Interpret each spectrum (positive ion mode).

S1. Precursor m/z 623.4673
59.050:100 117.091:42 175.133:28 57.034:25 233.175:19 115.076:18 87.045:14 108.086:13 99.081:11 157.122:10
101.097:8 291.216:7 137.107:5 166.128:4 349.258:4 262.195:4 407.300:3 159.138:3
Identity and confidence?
Low-mass fragments fit 117.091 C6H13O2+, 115.076 C6H11O2+, 101.097 C6H13O+, 99.081 C6H11O+, 87.045 C4H7O2+. RT = 11.3 min

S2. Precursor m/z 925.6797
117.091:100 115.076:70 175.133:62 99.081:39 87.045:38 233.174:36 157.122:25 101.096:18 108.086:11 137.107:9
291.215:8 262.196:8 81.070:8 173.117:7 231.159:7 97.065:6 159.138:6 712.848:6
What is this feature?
Low-mass fragments fit 159.138 C9H19O2+, 117.091 C6H13O2+, 115.076 C6H11O2+, 101.096 C6H13O+, 99.081 C6H11O+, 97.065 C6H9O+, 87.045 C4H7O2+, 81.070 C6H9+. RT = 11.3 min

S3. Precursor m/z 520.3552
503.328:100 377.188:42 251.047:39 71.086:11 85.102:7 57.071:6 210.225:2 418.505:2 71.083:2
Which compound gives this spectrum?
Likely formula C30H47O4P ([M+NH4]+, ion C30H51NO4P+). RT = 11.4 min

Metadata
Sample origin: Natronolimnobius baerhuensis
MS platform: Q Exactive
Material: archaeal cells, intact polar lipids
Strain: JCM 12253
Project: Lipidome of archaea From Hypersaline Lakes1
